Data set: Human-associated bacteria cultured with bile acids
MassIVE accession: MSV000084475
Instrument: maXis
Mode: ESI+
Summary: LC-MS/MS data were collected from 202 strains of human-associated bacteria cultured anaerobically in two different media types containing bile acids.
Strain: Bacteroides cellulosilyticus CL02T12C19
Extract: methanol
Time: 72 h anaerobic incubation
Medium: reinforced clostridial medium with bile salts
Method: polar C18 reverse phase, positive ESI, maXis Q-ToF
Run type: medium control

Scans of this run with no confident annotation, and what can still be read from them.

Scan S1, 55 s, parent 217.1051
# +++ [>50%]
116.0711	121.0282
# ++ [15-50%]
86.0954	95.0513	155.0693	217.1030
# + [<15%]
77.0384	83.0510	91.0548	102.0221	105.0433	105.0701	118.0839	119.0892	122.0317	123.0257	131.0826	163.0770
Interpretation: Fragments with one fitting formula: 105.0701 C8H9+, 91.0548 C7H7+, 86.0954 C5H12N+, 77.0384 C6H5+.

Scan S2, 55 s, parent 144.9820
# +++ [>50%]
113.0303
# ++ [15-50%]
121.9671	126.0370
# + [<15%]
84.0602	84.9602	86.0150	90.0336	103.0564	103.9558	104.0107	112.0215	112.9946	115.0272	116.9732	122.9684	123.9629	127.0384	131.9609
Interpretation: Reads as inorganic or metal-containing ion. A better scan would help confirm this. Confidence 0.77.

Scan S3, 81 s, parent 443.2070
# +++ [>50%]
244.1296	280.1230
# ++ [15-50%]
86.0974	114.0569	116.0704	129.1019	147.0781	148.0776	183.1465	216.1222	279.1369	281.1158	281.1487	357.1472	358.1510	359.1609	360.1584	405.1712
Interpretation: Fragments with one fitting formula: 116.0704 C5H10NO2+, 86.0974 C5H12N+.

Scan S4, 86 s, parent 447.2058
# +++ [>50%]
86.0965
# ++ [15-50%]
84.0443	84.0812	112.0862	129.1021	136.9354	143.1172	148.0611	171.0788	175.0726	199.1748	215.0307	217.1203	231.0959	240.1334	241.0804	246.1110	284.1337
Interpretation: Fragments with one fitting formula: 112.0862 C5H10N3+, 86.0965 C5H12N+, 84.0812 C5H10N+, 84.0443 C4H6NO+.

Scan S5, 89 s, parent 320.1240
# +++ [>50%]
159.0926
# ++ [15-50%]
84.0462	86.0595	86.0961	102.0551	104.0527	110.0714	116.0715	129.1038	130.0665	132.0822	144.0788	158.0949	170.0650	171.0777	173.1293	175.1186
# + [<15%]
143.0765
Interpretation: Likely formula C15H17N3O5 ([M+H]+, ion C15H18N3O5+). Class: Carboxylic acids and derivatives. Confidence 0.80.
Candidates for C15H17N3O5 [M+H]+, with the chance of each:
- Tryptophyl-Aspartate, NC(Cc1c[nH]c2ccccc12)C(=O)NC(CC(=O)O)C(=O)O: 39%
- aspartyltryptophan, NC(CC(=O)O)C(=O)NC(Cc1c[nH]c2ccccc12)C(=O)O: 4%
- CC(NC(=O)C(N)Cc1c[nH]c2ccccc12)(C(=O)O)C(=O)O (in silico): 3%
- something else: 54%
Peak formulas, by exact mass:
- 86.0595 C4H8NO+
- 86.0961 C5H12N+
- 102.0551 C4H8NO2+
- 110.0714 C5H8N3+
- 116.0715 C5H10NO2+
- 159.0926 C10H11N2+

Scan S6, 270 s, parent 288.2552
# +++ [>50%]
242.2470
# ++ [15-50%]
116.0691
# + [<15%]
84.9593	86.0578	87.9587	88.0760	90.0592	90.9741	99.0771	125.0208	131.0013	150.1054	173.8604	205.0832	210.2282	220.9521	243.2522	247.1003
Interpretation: Fragments with one fitting formula: 88.0760 C4H10NO+.

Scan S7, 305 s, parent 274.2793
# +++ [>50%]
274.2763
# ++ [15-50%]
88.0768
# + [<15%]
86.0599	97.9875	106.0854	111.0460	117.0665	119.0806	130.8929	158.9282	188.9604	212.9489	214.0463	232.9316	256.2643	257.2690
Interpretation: Not annotated.

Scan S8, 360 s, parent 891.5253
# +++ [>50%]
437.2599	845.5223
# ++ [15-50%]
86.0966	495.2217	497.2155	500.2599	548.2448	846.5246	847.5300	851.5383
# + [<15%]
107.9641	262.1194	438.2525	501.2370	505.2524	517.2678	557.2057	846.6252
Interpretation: Precursor loses CH2O2 to 845.5223. Fragments with one fitting formula: 86.0966 C5H12N+.

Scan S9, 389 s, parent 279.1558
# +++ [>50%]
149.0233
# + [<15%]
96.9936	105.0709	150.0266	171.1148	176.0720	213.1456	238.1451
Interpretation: Ion formula probably C14H24NaO4+. A better scan would help confirm this.
